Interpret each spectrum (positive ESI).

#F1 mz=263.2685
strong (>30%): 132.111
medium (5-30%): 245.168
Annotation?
Tentative composition C14H35N2O2+. This scan alone may not settle the call. Much of the strong signal is not assigned to this ion. RT = 850 s

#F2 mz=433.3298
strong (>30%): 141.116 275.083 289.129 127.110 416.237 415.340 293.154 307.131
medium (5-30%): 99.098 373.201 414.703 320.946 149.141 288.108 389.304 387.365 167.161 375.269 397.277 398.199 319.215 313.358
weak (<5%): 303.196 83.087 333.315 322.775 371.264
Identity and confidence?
Tentative composition C27H45O4+. This scan alone may not settle the call. Much of the strong signal is not assigned to this ion. RT = 856 s

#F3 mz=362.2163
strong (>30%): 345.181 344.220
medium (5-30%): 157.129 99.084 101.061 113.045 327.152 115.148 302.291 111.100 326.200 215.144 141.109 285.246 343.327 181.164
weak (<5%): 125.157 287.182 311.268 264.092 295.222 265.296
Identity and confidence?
Composition C17H32NO7+; not identified further. This scan alone may not settle the call. RT = 868 s

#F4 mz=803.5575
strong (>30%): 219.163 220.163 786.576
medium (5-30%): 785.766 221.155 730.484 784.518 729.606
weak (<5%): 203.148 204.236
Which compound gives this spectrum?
Tentative composition C48H73N4O6+. What was isolated is the M+2 isotope of that ion. RT = 870 s

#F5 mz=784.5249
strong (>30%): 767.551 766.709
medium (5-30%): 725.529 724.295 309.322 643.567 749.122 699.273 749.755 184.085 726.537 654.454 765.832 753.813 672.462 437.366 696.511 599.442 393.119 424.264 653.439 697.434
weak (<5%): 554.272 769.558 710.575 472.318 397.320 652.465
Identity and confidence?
Tentative composition C46H75NO7P+. This scan alone may not settle the call. Much of the strong signal is not assigned to this ion. RT = 875 s

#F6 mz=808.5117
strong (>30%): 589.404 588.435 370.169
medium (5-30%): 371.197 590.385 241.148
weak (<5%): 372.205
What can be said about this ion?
Tentative composition C48H69N3NaO6+. What was isolated is the M+2 isotope of that ion. RT = 876 s

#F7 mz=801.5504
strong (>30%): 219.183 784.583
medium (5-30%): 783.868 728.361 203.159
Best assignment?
[M+NH4]+ of C48H69N3O6; a weak lead is Irganox 3114, CC(C)(C)c1cc(Cn2c(=O)n(Cc3cc(C(C)(C)C)c(O)c(C(C)(C)C)c3)c(=O)n(Cc3cc(C(C)(C)C)c(O)c(C(C)(C)C)c3)c2=O)cc(C(C)(C)C)c1O or something close to it. This scan alone may not settle the call. RT = 878 s.
Ranked candidates for C48H69N3O6 [M+NH4]+: Irganox 3114, CC(C)(C)c1cc(Cn2c(=O)n(Cc3cc(C(C)(C)C)c(O)c(C(C)(C)C)c3)c(=O)n(Cc3cc(C(C)(C)C)c(O)c(C(C)(C)C)c3)c2=O)cc(C(C)(C)C)c1O 0.28; other 0.72

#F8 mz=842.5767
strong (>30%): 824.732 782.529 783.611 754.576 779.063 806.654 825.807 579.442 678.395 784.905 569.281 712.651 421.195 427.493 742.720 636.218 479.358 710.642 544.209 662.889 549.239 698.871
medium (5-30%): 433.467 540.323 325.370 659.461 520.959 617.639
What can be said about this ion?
Tentative composition C50H76N5O6+. This ion alone may not settle the call. RT = 878 s

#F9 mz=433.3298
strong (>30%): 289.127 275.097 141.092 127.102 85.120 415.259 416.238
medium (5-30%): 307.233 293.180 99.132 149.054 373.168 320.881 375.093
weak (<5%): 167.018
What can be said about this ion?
Tentative composition C27H45O4+. This scan alone may not settle the call. Much of the strong signal is not assigned to this ion. RT = 882 s

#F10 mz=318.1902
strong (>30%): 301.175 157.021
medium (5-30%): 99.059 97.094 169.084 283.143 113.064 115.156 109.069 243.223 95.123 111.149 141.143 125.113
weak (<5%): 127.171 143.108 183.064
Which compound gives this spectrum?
Composition C15H28NO6+; not identified further. This scan alone may not settle the call. Much of the strong signal is not assigned to this ion. RT = 887 s

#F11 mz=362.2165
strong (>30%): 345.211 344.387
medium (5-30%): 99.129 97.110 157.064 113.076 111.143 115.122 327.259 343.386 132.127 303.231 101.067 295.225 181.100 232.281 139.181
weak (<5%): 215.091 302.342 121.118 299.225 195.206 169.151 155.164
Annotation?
Composition C17H32NO7+; not identified further. This scan alone may not settle the call. RT = 892 s

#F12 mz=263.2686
strong (>30%): 132.138 [C7H18NO+]
medium (5-30%): 104.992
weak (<5%): 245.153
Which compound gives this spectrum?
Tentative composition C14H35N2O2+. RT = 894 s

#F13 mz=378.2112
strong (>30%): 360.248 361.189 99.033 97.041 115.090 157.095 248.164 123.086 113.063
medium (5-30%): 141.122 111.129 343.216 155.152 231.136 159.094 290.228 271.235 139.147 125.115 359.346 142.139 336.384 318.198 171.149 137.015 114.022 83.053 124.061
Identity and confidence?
Low-mass fragments fit 171.149 C9H19N2O+, 139.147 C10H19+. RT = 905 s

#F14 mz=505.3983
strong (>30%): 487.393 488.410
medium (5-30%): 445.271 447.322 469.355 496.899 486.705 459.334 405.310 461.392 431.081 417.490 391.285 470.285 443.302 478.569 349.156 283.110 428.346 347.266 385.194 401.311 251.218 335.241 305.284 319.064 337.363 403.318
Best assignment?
Tentative composition C30H53N2O4+. RT = 916 s

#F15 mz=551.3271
strong (>30%): 439.202 [C26H32O4P+]
medium (5-30%): 383.140 [C22H24O4P+] 495.265 [C30H40O4P+ (C4H8 lost)]
Best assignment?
[M+H]+ of C34H47O4P; best candidate, uncertain: bis(2,4-ditert-butylphenyl) phenyl phosphate, CC(C)(C)c1ccc(OP(=O)(Oc2ccccc2)Oc2ccc(C(C)(C)C)cc2C(C)(C)C)c(C(C)(C)C)c1. Likely class: Organic phosphoric acids and derivatives. RT = 917 s.
Ranked candidates for C34H47O4P [M+H]+: bis(2,4-ditert-butylphenyl) phenyl phosphate, CC(C)(C)c1ccc(OP(=O)(Oc2ccccc2)Oc2ccc(C(C)(C)C)cc2C(C)(C)C)c(C(C)(C)C)c1 0.55; other 0.45

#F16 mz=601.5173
strong (>30%): 601.518 [C39H69O4+ precursor] 95.085 [C7H11+]
medium (5-30%): 109.101 [C8H13+] 121.101 [C9H13+] 135.117 [C10H15+] 265.252 [C18H33O+] 123.117 [C9H15+] 263.237 [C18H31O+] 97.101 [C7H13+] 149.132 [C11H17+] 93.070 [C7H9+] 107.085 [C8H11+] 137.132 [C10H17+] 163.148 [C12H19+] 247.242 [C18H31+] 111.117 [C8H15+] 133.101 [C10H13+] 175.148 [C13H19+] 161.132 [C12H17+] 147.117 [C11H15+] 151.148 [C11H19+]
weak (<5%): 153.127 [C10H17O+] 119.085 [C9H11+] 245.226 [C18H29+] 165.164 [C12H21+] 91.054 [C7H7+] 105.070 [C8H9+] 177.164 [C13H21+]
Identity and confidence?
Ion C39H69O4+, likely [M+H-H2O]+ of C39H70O5; structure open. RT = 922 s

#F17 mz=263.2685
strong (>30%): 132.138 [C7H18NO+]
medium (5-30%): 104.992 245.153
Which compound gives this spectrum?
Tentative composition C14H35N2O2+. RT = 927 s

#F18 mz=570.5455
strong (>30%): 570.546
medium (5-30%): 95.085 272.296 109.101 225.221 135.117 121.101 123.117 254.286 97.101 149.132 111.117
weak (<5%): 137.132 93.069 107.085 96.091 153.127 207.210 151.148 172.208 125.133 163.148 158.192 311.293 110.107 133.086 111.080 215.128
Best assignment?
Low-mass fragments fit 163.148 C12H19+, 153.127 C10H17O+, 151.148 C11H19+, 149.132 C11H17+, 137.132 C10H17+, 135.117 C10H15+, 133.086 C6H13O3+, 125.133 C9H17+, 123.117 C9H15+, 121.101 C9H13+, 111.117 C8H15+, 111.080 C7H11O+, 109.101 C8H13+, 107.085 C8H11+, 97.101 C7H13+, 95.085 C7H11+, 93.069 C7H9+. RT = 928 s

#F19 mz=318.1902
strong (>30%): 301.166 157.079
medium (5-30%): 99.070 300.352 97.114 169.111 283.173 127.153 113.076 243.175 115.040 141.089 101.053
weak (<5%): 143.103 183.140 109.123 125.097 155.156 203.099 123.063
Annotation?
Tentative composition C15H28NO6+. This scan alone may not settle the call. RT = 932 s

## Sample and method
Instrument: LTQ Velos ETD
Study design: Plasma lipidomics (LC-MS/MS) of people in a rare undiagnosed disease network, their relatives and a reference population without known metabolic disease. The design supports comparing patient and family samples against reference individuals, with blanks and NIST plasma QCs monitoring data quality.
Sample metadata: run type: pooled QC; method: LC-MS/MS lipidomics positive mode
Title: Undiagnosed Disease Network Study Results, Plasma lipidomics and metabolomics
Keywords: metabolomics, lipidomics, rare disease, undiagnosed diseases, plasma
